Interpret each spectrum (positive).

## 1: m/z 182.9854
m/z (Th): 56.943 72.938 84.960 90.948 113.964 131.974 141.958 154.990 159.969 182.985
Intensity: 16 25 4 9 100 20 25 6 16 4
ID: Reads as inorganic or metal-containing ion. RT = 152 s

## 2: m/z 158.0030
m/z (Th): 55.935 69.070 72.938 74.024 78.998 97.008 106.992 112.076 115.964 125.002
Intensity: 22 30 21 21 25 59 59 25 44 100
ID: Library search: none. No formula scored well. RT = 152 s

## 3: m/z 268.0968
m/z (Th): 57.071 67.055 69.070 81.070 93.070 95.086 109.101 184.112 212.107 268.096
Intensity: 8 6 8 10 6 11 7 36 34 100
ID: Ion formula probably C16H14NO3+. Possibly formed in the source. RT = 152 s.
Peaks: 67.055 C5H7+; 81.070 C6H9+; 93.070 C7H9+; 184.112 C13H14N+ loss of C3O3; 212.107 C14H14NO+ loss of C2O2; 268.096 C16H14NO3+ (precursor)

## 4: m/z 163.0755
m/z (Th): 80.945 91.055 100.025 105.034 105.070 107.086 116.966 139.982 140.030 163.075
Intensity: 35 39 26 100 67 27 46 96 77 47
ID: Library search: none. No formula scored well. Low-mass fragments fit 107.086 C8H11+, 105.070 C8H9+, 91.055 C7H7+. Commonly read as 91.055 (benzyl or tropylium), though other structures fit. RT = 153 s

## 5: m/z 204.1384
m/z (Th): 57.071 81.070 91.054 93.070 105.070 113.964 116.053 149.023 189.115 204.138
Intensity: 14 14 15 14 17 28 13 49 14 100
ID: Ion formula probably C13H18NO+. RT = 153 s.
Peaks: 57.071 C4H9+; 81.070 C6H9+; 91.054 C7H7+; 93.070 C7H9+; 105.070 C8H9+ loss of C5H9NO; 189.115 C12H15NO+•; 204.138 C13H18NO+ (precursor)

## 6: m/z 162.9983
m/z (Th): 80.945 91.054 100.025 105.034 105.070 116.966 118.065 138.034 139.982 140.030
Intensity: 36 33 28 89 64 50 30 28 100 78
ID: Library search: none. No formula scored well. RT = 153 s

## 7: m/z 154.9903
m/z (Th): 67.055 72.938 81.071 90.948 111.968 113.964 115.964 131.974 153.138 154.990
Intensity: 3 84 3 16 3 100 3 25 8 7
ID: Reads as inorganic or metal-containing ion. RT = 153 s

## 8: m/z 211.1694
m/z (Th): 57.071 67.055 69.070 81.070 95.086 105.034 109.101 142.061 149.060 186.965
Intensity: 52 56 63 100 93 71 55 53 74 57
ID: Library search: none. No formula scored well. Low-mass fragments fit 109.101 C8H13+, 95.086 C7H11+, 81.070 C6H9+, 69.070 C5H9+, 67.055 C5H7+, 57.071 C4H9+. RT = 154 s

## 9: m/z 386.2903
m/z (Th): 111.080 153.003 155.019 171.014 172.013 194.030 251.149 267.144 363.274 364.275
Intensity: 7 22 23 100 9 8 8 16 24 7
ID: Ion formula probably C21H40NO5+. This scan alone may not settle the call. Some main peaks are unassigned, so the spectrum may be mixed. RT = 154 s

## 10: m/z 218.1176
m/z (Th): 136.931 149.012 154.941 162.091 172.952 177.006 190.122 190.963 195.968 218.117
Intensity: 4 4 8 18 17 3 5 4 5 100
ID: Likely formula C13H15NO2 ([M+H]+, ion C13H16NO2+). RT = 155 s

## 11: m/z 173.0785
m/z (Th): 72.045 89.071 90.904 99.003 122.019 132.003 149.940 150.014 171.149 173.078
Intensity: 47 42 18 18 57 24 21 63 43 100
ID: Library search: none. No formula scored well. RT = 155 s

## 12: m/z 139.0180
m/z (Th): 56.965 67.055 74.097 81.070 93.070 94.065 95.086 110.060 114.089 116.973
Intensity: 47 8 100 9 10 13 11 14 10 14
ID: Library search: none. No formula scored well. RT = 155 s

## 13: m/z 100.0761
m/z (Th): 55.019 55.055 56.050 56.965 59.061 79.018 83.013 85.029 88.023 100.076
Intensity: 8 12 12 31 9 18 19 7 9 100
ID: Composition C5H10NO+; not identified further. This scan alone may not settle the call. RT = 155 s

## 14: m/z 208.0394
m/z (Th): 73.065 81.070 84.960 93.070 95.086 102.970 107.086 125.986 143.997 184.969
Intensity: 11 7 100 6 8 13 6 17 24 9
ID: Reads as inorganic or metal-containing ion. RT = 157 s

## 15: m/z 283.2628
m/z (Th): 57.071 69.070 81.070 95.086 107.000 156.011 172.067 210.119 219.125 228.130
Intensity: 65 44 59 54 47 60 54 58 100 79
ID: Likely formula C18H34O2 ([M+H]+, ion C18H35O2+). Some main peaks are unassigned, so the spectrum may be mixed. RT = 159 s

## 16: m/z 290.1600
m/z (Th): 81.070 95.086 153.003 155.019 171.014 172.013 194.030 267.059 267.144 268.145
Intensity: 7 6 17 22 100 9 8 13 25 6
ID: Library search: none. No formula scored well. Low-mass fragments fit 95.086 C7H11+, 81.070 C6H9+. RT = 159 s

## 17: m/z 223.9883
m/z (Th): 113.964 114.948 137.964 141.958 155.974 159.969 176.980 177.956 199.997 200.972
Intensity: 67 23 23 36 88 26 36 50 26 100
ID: Reads as inorganic or metal-containing ion. RT = 159 s

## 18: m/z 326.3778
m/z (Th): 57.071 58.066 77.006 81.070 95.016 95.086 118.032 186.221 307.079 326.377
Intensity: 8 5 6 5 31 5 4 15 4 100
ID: Composition C22H48N+; not identified further. RT = 159 s

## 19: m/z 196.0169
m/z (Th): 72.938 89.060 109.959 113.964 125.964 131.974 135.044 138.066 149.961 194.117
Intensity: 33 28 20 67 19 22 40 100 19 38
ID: Reads as inorganic or metal-containing ion. This scan alone may not settle the call. RT = 159 s

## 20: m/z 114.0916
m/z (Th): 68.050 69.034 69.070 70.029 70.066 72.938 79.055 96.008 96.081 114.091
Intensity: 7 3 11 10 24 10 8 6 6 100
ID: Likely formula C6H11NO ([M+H]+, ion C6H12NO+). RT = 160 s.
Peaks: 68.050 C4H6N+ loss of C2H6O; 69.034 C4H5O+ loss of C2H7N; 69.070 C5H9+ loss of CH3NO; 70.029 C3H4NO+ loss of C3H8; 70.066 C4H8N+ loss of C2H4O; 79.055 C6H7+ loss of H2O + NH3; 96.081 C6H10N+ loss of H2O; 114.091 C6H12NO+ (precursor)
Ranked candidates: Caprolactam, OC1=NCCCCC1 as [M+H]+ (18%); Aminocaproic acid, NCCCCCC(=O)O as [M+H-H2O]+ (4%); none of these (78%)

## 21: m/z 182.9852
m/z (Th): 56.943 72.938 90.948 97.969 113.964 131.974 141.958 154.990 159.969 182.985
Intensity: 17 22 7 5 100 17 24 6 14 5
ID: Reads as inorganic or metal-containing ion. RT = 162 s

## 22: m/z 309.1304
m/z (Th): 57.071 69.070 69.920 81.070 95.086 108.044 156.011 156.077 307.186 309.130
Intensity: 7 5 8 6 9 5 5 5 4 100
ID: Ion formula probably C14H22NaO6+. RT = 162 s.
Peaks: 57.071 C4H9+; 69.070 C5H9+; 81.070 C6H9+; 95.086 C7H11+; 309.130 C14H22NaO6+ (precursor)

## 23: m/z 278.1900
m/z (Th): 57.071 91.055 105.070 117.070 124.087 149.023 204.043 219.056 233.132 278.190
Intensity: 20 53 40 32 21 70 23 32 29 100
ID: Composition C20H24N+; not identified further. Likely class: Dibenzocycloheptenes. RT = 163 s.
Peaks: 57.071 C4H9+; 91.055 C7H7+; 105.070 C8H9+; 117.070 C9H9+; 233.132 C18H17+ loss of C2H7N; 278.190 C20H24N+ (precursor)

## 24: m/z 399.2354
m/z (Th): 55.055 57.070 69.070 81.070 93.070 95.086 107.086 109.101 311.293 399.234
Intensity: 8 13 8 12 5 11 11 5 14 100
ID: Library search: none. No formula scored well. Low-mass fragments fit 109.101 C8H13+, 107.086 C8H11+, 95.086 C7H11+, 93.070 C7H9+, 81.070 C6H9+, 69.070 C5H9+, 57.070 C4H9+, 55.055 C4H7+. RT = 163 s

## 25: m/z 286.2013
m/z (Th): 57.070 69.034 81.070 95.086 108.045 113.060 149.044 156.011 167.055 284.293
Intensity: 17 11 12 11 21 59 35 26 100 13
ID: Composition C15H28NO4+; not identified further. Some main peaks are unassigned, so the spectrum may be mixed. RT = 163 s

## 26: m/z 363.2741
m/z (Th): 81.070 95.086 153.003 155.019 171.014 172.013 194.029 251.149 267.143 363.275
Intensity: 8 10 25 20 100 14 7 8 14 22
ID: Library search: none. No formula scored well. Low-mass fragments fit 95.086 C7H11+, 81.070 C6H9+. RT = 163 s

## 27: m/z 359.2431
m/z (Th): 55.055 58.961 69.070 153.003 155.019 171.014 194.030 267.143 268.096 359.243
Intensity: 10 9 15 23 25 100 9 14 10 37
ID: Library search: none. No formula scored well. Low-mass fragments fit 69.070 C5H9+, 55.055 C4H7+. RT = 164 s

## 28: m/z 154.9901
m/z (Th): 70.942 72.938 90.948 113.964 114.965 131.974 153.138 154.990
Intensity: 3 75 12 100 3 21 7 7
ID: Reads as inorganic or metal-containing ion. RT = 164 s

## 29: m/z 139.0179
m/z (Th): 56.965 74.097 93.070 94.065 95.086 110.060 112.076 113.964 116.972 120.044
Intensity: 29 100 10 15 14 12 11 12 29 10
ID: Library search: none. No formula scored well. RT = 166 s

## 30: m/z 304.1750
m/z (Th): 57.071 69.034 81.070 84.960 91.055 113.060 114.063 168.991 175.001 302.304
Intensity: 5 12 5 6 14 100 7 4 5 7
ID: Likely C=C(C)C(=O)OCCOCCOCCOC(=O)C(=C)C (C14H22O6, [M+NH4]+). Likely class: Carboxylic acids and derivatives. RT = 166 s.
Peaks: 57.071 C4H9+; 69.034 C4H5O+; 81.070 C6H9+; 91.055 C7H7+; 113.060 C6H9O2+
Ranked candidates for C14H22O6 [M+NH4]+: C=C(C)C(=O)OCCOCCOCCOC(=O)C(=C)C (72%); none of these (28%)

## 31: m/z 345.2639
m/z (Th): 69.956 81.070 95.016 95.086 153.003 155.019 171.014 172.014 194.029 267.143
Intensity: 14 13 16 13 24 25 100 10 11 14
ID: Ion formula probably C19H37O5+. Another ion of the same compound would help confirm this. Some main peaks are unassigned, so the spectrum may be mixed. RT = 167 s

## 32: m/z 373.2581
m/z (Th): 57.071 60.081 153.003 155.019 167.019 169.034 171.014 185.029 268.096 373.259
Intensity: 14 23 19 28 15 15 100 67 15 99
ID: Composition C20H37O6+; not identified further. This scan alone may not settle the call. Some main peaks are unassigned, so the spectrum may be mixed. RT = 167 s

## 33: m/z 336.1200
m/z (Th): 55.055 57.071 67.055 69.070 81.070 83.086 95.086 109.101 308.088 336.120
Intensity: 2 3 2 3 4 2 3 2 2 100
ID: Likely Coumarin 314, CCOC(=O)c1cc2cc3c4c(c2oc1=O)CCCN4CCC3 (C18H19NO4, [M+Na]+). Likely class: Coumarins and derivatives. Another ion of the same compound would help confirm this. RT = 167 s.
Peaks: 55.055 C4H7+; 57.071 C4H9+; 67.055 C5H7+; 69.070 C5H9+; 81.070 C6H9+; 83.086 C6H11+; 95.086 C7H11+; 109.101 C8H13+; 308.088 C16H15NNaO4+ loss of C2H4; 336.120 C18H19NNaO4+ (precursor)

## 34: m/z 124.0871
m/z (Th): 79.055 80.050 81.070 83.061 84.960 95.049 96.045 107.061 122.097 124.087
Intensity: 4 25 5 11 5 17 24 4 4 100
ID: Composition C6H10N3+; not identified further. RT = 169 s

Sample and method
Acquired on: Q Exactive Plus
Study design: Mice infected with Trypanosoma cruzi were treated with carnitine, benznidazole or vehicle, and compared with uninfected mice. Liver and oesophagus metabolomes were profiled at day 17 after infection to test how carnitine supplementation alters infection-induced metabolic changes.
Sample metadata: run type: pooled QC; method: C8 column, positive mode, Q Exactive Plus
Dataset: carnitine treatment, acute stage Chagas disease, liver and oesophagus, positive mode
